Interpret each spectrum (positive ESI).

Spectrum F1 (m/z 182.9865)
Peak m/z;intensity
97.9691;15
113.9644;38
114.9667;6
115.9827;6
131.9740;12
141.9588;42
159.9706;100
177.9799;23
Reads as inorganic or metal-containing ion. Estimated probability 0.80. Eluted at 57 s.

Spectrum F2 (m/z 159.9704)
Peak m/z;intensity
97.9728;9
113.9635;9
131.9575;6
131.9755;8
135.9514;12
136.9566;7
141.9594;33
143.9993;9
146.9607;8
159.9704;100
Reads as inorganic or metal-containing ion. Estimated probability 0.80. Eluted at 60 s.

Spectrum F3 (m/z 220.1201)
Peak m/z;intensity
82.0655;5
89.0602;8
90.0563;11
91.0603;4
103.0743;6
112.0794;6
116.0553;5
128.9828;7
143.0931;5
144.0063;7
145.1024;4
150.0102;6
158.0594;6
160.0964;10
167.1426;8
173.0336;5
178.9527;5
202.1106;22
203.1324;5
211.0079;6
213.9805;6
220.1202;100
Best ion formula, uncertain: C9H18NO5+. A better scan would help confirm this. Eluted at 61 s.

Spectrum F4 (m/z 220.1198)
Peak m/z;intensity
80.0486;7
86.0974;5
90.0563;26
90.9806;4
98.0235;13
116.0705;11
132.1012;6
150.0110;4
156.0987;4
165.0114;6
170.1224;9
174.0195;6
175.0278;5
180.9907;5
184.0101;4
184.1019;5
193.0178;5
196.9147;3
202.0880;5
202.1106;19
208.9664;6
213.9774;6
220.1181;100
Composition C9H18NO5+; not identified further. A better scan would help confirm this. Eluted at 62 s.

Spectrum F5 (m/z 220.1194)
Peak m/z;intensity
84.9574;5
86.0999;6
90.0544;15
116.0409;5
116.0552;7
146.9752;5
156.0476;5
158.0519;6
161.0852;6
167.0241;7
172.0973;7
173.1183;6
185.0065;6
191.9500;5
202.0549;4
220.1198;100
Composition C9H18NO5+; not identified further. A better scan would help confirm this. Eluted at 63 s.

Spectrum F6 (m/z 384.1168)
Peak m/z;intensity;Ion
102.0591;6;
136.0581;10;
148.0600;9;
162.0839;15;
185.0800;8;
188.0563;16;C7H10NO5+ (C7H8N4O3 lost)
192.0832;10;
196.9747;7;
200.0625;7;
206.0646;17;
216.9984;9;
252.0357;7;
252.0734;100;
253.0744;15;
261.0153;14;
262.8924;7;
279.0160;7;
281.2093;8;
283.0229;9;C10H7N2O8+ (C4H11N3 lost)
286.9676;8;
293.9125;10;
304.8072;6;
331.2214;8;
340.1580;9;
371.0901;7;
378.0017;9;
382.1126;9;
384.1176;80;
[M+H]+ of C14H17N5O8; probably S-N6-succinyladenosine, O=C(O)CC(Nc1ncnc2c1ncn2C1OC(CO)C(O)C1O)C(=O)O or a near isomer. Class: Purine nucleosides. Estimated probability 0.74. Eluted at 67 s.
Chance of each structure for C14H17N5O8 [M+H]+: S-N6-succinyladenosine, O=C(O)CC(Nc1ncnc2c1ncn2C1OC(CO)C(O)C1O)C(=O)O: 0.45; something else: 0.55

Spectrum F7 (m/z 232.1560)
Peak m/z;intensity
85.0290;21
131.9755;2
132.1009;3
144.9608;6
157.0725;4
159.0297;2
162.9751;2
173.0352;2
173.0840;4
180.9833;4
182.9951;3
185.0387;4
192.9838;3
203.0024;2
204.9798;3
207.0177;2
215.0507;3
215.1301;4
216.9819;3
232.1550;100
Best ion formula, uncertain: C11H22NO4+. Eluted at 71 s.

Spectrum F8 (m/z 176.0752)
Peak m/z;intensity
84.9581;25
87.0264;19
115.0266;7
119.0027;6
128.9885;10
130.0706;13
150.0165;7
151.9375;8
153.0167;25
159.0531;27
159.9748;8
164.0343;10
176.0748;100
Best ion formula, uncertain: C7H14NO2S+. A better scan would help confirm this. Eluted at 74 s.

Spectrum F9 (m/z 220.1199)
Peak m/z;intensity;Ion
77.0590;1;
85.0633;1;
90.0551;15;C3H8NO2+ (C6H10O3 lost)
98.0273;1;
100.9929;1;
103.0222;1;
116.0414;2;
124.0759;3;C7H10NO+ (C2H8O4 lost)
131.0049;1;
147.0330;1;
156.1016;2;
160.0943;2;
161.0955;1;
166.0844;1;
183.0643;1;
184.0119;1;
184.0963;7;
184.9998;1;
194.0404;1;
202.1084;14;C9H16NO4+ (H2O lost)
204.7748;1;
210.0417;2;
216.9799;1;
220.1202;100;C9H18NO5+ precursor
Likely pantothenic acid, CC(C)(CO)C(O)C(=O)NCCC(=O)O (C9H17NO5, [M+H]+). Class: Organooxygen compounds. A better scan would help confirm this. Estimated probability 0.87. Eluted at 75 s.
Chance of each structure for C9H17NO5 [M+H]+: pantothenic acid, CC(C)(CO)C(O)C(=O)NCCC(=O)O: 0.87; something else: 0.13

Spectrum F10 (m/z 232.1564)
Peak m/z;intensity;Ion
77.0394;2;C6H5+ (C5H17NO4 lost)
85.0294;32;C4H5O2+ (C7H17NO2 lost)
109.0798;3;
143.0165;3;
144.9616;3;
152.0260;2;
156.0782;2;
170.0770;3;
171.9750;2;
172.8952;2;
173.0841;17;
173.1158;3;
174.0812;4;
175.1179;2;
177.9897;2;
185.9863;2;
190.9734;1;
199.9870;2;
203.8828;1;
205.0322;2;
208.9771;2;
213.1293;2;
232.1562;100;C11H22NO4+ precursor
Best ion formula, uncertain: C11H22NO4+. Estimated probability 0.55. Eluted at 76 s.

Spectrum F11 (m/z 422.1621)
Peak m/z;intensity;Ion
76.0215;24;C2H6NS+
97.0664;33;C6H9O+
101.0213;11;
129.0583;10;
130.0611;11;
162.0235;22;C5H8NO3S+
170.0307;11;C3H8NO7+
172.0856;15;
177.0347;21;
178.0368;10;
179.0483;26;
181.0272;10;
235.0899;9;
245.0730;10;C10H15NO4S+•
277.1204;17;C14H17N2O4+ (C2H11NO4S lost)
290.9426;10;
308.0956;100;C15H18NO4S+ (CH10N2O4 lost)
309.1006;17;
310.0930;10;C14H16NO7+ (C2H12N2OS lost)
312.0267;14;
315.9237;14;
319.0025;15;
350.9672;11;
362.0417;11;
404.1470;14;
407.3112;12;
413.1444;11;
420.1245;22;
Best ion formula, uncertain: C16H28N3O8S+. A better scan would help confirm this. Estimated probability 0.51. Eluted at 78 s.

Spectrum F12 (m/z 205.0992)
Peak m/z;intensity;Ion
118.0669;6;C8H8N+ (*c1c[nH]c2ccccc12)
144.0823;7;C10H10N+ (CH3NO2 lost)
146.0615;26;C9H8NO+ (C2H5NO lost)
159.0932;5;C10H11N2+ tryptophan immonium
188.0724;100;C11H10NO2+ (NH3 lost)
189.0757;8;
205.0990;28;C11H13N2O2+ precursor
Likely Tryptophan, NC(Cc1c[nH]c2ccccc12)C(=O)O (C11H12N2O2, [M+H]+). Class: Indoles and derivatives. Estimated probability 0.84. Eluted at 80 s.
Chance of each structure for C11H12N2O2 [M+H]+: Tryptophan, NC(Cc1c[nH]c2ccccc12)C(=O)O: 0.84; something else: 0.16

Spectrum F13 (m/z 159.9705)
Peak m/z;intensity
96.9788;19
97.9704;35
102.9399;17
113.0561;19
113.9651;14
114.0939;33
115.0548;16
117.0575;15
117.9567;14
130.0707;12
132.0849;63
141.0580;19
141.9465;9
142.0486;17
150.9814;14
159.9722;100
Best ion formula, uncertain: C4H2NO4S+. A better scan would help confirm this. Eluted at 86 s.

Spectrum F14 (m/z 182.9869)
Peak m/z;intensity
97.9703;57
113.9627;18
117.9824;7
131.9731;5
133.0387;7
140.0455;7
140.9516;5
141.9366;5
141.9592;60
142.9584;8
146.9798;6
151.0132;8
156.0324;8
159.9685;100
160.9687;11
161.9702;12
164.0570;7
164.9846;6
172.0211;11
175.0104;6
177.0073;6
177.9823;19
Reads as inorganic or metal-containing ion. Estimated probability 0.80. Eluted at 89 s.

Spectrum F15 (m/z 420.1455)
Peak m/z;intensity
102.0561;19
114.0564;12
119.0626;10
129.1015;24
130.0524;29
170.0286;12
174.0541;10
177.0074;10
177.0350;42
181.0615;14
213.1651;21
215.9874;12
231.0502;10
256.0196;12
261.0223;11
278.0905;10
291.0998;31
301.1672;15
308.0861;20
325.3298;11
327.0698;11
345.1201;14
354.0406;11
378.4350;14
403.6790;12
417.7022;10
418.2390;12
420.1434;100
Low-mass fragments fit 114.0564 C5H8NO2+, 102.0561 C4H8NO2+. Formula: undetermined. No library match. Eluted at 89 s.

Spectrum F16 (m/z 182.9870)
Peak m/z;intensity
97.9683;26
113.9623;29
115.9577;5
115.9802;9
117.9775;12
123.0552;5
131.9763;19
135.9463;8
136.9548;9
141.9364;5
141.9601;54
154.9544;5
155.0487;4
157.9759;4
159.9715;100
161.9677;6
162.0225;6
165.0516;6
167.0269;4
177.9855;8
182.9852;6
Reads as inorganic or metal-containing ion. Estimated probability 0.80. Eluted at 90 s.

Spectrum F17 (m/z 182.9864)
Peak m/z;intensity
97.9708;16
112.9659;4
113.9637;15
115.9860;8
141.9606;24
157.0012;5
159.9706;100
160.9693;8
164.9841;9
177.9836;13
Reads as inorganic or metal-containing ion. Estimated probability 0.80. Eluted at 91 s.

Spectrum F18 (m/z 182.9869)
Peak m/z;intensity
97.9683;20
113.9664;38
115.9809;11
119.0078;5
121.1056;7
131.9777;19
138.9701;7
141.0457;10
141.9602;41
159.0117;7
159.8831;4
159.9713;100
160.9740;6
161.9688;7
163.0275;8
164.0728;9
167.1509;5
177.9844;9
Reads as inorganic or metal-containing ion. Estimated probability 0.80. Eluted at 92 s.

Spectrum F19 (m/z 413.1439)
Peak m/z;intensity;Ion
84.0798;9;
86.0994;6;
90.0539;5;
116.0703;6;
120.0671;16;C4H10NO3+
130.0513;6;C5H8NO3+
136.0629;62;C5H6N5+
146.0936;5;C5H12N3O2+
148.0679;6;
159.0931;7;C10H11N2+
162.0443;57;C8H6N2O2+•
163.9984;5;
171.1139;5;C8H15N2O2+
195.1131;8;
197.1034;5;C7H17O6+
281.1030;100;
282.1058;18;
284.9198;5;
301.1300;6;
309.1396;6;
334.7415;5;
348.9594;5;
356.9607;6;
366.7028;5;
367.8978;5;
390.6658;5;
404.1785;8;
411.2230;6;
Tentatively N6-Threonylcarbamoyladenosine, CC(O)C(NC(=O)Nc1ncnc2c1ncn2C1OC(CO)C(O)C1O)C(=O)O (C15H20N6O8, [M+H]+). Class: Purine nucleosides. Estimated probability 0.62. Eluted at 94 s.
Chance of each structure for C15H20N6O8 [M+H]+: N6-Threonylcarbamoyladenosine, CC(O)C(NC(=O)Nc1ncnc2c1ncn2C1OC(CO)C(O)C1O)C(=O)O: 0.62; CC(O)C(NC(=O)N(c1ncnc2nc[nH]c12)C1OC(CO)C(O)C1O)C(=O)O: 0.05; CC(O)C(NC(=O)Nc1ncnc2nc[nH]c12)C(=O)OC1OC(CO)C(O)C1O: 0.03; something else: 0.30

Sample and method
Organism or sample type: Mus musculus
Mass spectrometer: Bruker impact HD (Q-TOF)
Preparation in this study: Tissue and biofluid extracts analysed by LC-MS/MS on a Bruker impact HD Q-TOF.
Material: fetal brain
Treatment: saline (vehicle control)
Time: embryonic day 17.5
Dataset: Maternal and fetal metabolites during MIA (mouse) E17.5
Keywords: Microbiome, pregnancy, fetomaternal
